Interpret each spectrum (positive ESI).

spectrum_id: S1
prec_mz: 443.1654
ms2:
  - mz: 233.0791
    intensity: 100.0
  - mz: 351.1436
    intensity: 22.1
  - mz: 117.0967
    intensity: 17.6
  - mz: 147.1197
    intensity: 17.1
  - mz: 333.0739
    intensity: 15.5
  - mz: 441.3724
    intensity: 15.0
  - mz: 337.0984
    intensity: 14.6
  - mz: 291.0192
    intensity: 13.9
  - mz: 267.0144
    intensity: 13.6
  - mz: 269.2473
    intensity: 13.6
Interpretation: Tentative composition C22H28NaO8+. This scan alone may not settle the call. Eluted at 387 s.

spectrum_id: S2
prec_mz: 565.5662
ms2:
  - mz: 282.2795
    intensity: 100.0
    assignment: "C18H36NO+"
  - mz: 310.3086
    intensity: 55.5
    assignment: "C20H40NO+"
  - mz: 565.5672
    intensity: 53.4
    assignment: "C36H73N2O2+ precursor"
  - mz: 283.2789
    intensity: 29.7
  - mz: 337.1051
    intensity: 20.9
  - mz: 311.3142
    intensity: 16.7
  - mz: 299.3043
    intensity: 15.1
    assignment: "C18H39N2O+"
  - mz: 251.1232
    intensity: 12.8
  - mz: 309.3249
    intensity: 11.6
    assignment: "C20H41N2+"
  - mz: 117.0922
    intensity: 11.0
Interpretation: Tentative composition C36H73N2O2+. Estimated probability 0.56. Eluted at 538 s.
Possible structures for C36H72N2O2 [M+H]+ (probability): N-[2-(hexadecanoylamino)ethyl]octadecanamide, CCCCCCCCCCCCCCCCCC(=O)NCCNC(=O)CCCCCCCCCCCCCCC (0.19); N-[4-(hexadecanoylamino)butyl]hexadecanamide, CCCCCCCCCCCCCCCC(=O)NCCCCNC(=O)CCCCCCCCCCCCCCC (0.05); none of these (0.76)

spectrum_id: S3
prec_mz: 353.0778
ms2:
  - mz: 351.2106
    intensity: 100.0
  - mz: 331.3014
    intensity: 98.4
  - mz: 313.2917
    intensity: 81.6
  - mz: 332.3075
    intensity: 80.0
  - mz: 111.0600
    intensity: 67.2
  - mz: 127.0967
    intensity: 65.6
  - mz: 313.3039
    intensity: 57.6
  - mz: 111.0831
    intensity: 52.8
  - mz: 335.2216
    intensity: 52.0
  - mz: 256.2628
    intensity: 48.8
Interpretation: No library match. No confident formula. Small ions: 127.0967 C5H11N4+. Eluted at 475 s.

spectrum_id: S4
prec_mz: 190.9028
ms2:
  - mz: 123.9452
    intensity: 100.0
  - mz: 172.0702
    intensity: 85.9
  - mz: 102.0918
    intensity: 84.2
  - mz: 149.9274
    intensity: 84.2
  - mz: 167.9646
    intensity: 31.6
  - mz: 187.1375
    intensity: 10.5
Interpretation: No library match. No confident formula. Eluted at 585 s.

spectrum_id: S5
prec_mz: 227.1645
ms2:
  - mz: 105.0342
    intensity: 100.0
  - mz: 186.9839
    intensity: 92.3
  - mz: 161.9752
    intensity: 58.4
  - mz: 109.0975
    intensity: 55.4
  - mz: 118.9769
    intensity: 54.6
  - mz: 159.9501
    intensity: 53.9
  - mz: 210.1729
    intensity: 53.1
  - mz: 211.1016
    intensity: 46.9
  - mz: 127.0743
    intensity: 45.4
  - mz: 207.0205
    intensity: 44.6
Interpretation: Tentative composition C13H23O3+. Some main peaks are unassigned, so the spectrum may be mixed. Eluted at 485 s.

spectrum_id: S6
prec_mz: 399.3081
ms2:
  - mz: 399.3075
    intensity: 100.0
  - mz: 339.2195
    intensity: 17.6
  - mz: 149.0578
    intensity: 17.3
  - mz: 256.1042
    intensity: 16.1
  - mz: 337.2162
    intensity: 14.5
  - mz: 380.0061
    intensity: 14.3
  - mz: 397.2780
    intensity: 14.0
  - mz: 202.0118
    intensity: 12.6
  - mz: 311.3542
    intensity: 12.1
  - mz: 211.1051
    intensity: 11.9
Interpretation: Composition C21H44NaO5+; not identified further. Another ion of the same compound would help confirm this. Some main peaks are unassigned, so the spectrum may be mixed. Eluted at 410 s.

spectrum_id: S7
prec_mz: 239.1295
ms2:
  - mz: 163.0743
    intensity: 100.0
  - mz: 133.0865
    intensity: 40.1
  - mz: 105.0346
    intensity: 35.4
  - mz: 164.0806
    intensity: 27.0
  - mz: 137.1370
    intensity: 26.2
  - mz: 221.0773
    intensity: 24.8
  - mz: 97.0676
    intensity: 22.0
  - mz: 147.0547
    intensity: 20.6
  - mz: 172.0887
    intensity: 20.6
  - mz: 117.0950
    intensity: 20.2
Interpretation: Tentative composition C13H19O4+. This scan alone may not settle the call. Some main peaks are unassigned, so the spectrum may be mixed. Eluted at 371 s.

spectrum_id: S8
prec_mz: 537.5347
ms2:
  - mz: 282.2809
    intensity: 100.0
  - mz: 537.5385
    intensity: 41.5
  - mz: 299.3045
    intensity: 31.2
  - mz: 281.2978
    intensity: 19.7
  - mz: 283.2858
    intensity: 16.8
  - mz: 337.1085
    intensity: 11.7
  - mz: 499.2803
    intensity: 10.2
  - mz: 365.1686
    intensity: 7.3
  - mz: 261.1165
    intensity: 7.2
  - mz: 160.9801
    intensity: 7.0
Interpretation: Tentative composition C34H69N2O2+. The call may need more than this one scan. Eluted at 536 s.

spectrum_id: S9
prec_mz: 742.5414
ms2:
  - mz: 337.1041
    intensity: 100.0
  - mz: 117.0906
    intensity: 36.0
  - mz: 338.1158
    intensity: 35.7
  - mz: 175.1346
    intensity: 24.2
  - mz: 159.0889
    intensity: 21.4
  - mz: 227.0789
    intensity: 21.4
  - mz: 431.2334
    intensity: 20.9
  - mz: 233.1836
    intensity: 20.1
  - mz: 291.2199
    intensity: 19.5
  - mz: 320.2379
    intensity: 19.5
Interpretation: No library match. No confident formula. Eluted at 491 s.

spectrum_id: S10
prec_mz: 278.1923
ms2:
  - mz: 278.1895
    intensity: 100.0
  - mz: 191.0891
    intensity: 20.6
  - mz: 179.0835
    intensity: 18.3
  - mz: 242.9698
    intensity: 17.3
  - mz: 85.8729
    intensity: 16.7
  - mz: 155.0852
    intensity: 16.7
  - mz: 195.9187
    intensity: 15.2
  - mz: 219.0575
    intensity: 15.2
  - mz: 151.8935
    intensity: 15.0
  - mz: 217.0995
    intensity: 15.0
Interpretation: Tentative composition C20H24N+. This scan alone may not settle the call. Some main peaks are unassigned, so the spectrum may be mixed. Eluted at 508 s.

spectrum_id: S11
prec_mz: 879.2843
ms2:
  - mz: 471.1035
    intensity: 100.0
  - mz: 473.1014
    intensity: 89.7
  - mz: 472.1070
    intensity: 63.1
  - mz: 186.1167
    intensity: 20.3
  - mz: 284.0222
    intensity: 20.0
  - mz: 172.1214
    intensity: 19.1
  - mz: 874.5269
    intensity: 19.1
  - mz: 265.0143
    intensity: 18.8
    assignment: "C6H10NaO10+"
  - mz: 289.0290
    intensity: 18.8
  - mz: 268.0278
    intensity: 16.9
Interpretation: Tentative composition C46H48NaO16+. Estimated probability 0.59. Eluted at 488 s.

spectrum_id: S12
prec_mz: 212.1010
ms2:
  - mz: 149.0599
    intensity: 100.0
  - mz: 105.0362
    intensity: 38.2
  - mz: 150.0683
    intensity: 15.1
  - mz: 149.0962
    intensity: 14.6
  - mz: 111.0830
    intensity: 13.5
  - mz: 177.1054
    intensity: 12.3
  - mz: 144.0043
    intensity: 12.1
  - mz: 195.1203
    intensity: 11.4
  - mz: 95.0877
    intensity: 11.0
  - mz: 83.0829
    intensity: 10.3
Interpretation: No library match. No confident formula. Eluted at 423 s.

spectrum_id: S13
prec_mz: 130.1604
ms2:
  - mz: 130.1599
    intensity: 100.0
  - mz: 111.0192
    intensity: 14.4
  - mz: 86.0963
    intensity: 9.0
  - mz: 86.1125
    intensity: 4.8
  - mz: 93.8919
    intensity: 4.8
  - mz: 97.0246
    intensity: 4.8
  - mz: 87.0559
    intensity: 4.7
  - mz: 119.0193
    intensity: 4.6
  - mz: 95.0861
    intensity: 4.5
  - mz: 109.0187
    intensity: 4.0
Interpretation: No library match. No confident formula. Small ions: 86.0963 C5H12N+. Commonly read as 86.0963 (leucine or isoleucine immonium), though other structures fit. Eluted at 478 s.

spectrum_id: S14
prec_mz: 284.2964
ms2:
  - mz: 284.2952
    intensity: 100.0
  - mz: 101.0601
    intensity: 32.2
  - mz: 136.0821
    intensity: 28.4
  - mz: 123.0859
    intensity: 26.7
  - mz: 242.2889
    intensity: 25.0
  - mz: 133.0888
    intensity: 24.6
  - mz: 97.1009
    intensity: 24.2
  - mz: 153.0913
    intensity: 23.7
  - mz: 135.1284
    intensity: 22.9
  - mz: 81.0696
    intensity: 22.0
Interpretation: Tentative composition C18H38NO+. This scan alone may not settle the call. Some main peaks are unassigned, so the spectrum may be mixed. Eluted at 470 s.

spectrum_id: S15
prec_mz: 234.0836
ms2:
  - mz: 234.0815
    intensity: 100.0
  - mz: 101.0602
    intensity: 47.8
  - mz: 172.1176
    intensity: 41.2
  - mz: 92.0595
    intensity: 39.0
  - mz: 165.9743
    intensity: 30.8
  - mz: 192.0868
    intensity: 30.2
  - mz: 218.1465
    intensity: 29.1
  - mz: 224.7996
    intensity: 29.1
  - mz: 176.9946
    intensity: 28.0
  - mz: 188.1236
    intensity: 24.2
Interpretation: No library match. No confident formula. Small ions: 101.0602 C5H9O2+. Eluted at 587 s.

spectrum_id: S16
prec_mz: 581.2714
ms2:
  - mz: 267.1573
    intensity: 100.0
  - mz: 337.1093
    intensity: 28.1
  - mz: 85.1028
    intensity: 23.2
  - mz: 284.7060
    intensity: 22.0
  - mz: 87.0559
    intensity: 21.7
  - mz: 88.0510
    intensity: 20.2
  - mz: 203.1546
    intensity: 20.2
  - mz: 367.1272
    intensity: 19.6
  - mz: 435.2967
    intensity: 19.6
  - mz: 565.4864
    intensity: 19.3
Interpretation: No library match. No confident formula. Small ions: 87.0559 C3H7N2O+. Eluted at 479 s.

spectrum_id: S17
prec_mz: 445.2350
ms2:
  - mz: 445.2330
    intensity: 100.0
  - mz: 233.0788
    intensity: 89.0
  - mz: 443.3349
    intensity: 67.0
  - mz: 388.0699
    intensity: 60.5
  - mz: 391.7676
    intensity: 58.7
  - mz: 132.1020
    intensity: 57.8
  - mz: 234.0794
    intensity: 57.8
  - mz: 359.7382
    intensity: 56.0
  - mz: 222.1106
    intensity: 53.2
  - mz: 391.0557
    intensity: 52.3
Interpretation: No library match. No confident formula. Small ions: 132.1020 C6H14NO2+. Eluted at 454 s.

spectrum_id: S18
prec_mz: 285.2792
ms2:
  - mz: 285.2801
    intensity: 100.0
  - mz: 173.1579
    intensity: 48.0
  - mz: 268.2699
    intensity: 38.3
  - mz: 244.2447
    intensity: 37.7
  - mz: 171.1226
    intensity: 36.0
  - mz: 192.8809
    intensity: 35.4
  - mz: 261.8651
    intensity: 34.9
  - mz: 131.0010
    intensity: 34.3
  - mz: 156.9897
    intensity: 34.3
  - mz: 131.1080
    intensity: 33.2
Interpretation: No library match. No confident formula. Eluted at 448 s.

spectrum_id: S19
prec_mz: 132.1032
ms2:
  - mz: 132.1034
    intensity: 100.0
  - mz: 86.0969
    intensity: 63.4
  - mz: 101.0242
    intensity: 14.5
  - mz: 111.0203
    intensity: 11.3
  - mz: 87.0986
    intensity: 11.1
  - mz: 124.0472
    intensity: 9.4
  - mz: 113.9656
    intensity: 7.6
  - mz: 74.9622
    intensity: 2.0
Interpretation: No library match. No confident formula. Neutral losses: CH2O2 to 86.0969. Small ions: 86.0969 C5H12N+. Commonly read as 86.0969 (leucine or isoleucine immonium), though other structures fit. Eluted at 365 s.

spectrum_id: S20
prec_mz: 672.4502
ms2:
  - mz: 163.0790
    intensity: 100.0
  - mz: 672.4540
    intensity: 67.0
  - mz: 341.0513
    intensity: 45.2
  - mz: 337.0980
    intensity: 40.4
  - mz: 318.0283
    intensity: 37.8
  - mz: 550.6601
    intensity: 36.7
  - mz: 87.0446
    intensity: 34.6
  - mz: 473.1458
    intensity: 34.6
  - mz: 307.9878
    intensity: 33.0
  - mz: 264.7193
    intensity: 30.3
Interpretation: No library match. No confident formula. Small ions: 87.0446 C4H7O2+. Eluted at 376 s.

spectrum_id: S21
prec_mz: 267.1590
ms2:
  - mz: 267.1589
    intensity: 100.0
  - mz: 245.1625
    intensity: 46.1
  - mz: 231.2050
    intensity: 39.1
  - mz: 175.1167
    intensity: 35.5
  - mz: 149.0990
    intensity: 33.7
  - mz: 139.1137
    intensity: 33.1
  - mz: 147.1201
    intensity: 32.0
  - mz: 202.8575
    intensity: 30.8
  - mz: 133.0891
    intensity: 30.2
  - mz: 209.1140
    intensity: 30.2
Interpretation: Tentative composition C15H23O4+. The call may need more than this one scan. Some main peaks are unassigned, so the spectrum may be mixed. Eluted at 440 s.

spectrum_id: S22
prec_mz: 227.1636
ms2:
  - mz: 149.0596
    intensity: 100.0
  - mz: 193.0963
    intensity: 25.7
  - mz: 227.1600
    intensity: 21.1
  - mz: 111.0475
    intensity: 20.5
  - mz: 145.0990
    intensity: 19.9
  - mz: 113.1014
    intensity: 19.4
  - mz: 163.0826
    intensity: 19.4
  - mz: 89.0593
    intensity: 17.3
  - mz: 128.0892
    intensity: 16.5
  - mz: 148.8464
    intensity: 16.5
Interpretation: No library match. No confident formula. Small ions: 89.0593 C4H9O2+. Commonly read as 89.0593 (polyethylene glycol unit), though other structures fit. Eluted at 372 s.

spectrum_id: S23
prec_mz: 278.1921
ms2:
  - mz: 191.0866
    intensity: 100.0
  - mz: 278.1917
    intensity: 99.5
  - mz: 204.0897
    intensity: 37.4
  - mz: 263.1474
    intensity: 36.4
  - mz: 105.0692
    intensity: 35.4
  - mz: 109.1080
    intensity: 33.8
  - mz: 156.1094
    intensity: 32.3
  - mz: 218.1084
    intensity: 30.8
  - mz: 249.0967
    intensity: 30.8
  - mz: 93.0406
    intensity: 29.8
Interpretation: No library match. No confident formula. Small ions: 105.0692 C8H9+. Eluted at 408 s.

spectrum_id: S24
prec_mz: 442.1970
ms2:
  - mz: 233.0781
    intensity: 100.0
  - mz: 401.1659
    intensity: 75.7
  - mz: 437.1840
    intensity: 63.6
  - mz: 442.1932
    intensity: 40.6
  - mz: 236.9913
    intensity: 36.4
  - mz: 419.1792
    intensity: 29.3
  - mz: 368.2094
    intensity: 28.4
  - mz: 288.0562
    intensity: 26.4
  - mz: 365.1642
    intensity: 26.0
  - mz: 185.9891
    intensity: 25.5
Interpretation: Tentative composition C23H28N3O6+. Some main peaks are unassigned, so the spectrum may be mixed. Eluted at 350 s.

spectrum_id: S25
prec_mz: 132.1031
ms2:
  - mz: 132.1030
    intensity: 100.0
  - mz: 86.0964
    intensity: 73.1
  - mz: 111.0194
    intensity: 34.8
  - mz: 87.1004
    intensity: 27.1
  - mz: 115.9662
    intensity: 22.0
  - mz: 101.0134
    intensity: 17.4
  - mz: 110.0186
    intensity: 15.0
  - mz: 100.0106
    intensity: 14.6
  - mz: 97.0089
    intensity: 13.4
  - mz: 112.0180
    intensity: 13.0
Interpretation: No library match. No confident formula. Neutral losses: CH2O2 to 86.0964. Small ions: 86.0964 C5H12N+. Commonly read as 86.0964 (leucine or isoleucine immonium), though other structures fit. Eluted at 477 s.

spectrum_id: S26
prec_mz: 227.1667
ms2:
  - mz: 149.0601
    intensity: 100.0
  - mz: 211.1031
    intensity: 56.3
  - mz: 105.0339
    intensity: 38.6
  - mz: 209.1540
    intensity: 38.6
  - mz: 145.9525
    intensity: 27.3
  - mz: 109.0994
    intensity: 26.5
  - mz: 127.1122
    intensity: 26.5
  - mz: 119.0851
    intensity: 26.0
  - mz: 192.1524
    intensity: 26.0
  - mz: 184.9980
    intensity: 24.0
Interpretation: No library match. No confident formula. Neutral losses: H2O to 209.1540. Eluted at 376 s.

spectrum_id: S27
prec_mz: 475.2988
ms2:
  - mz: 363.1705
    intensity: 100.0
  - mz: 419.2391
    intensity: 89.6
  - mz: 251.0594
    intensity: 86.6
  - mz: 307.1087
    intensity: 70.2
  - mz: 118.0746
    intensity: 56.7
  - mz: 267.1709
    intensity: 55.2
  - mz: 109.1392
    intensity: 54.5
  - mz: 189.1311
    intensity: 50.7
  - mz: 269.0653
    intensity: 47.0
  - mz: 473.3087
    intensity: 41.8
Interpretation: Tentative composition C28H44O4P+. This scan alone may not settle the call. Some main peaks are unassigned, so the spectrum may be mixed. Eluted at 443 s.

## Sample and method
Species: Homo sapiens
Acquired on: maXis
Study design: Surface skin metabolomics of surfers sampled at different body sites, plus a surfboard sample. Volunteers were each swabbed at nine body sites. The design allows comparison of body sites.
Preparation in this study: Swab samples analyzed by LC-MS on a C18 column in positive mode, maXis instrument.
Method: C18 column, positive mode, maXis
Material: skin swab, navel
Title: Surferbiome London
Keywords: surferbiome, american gut
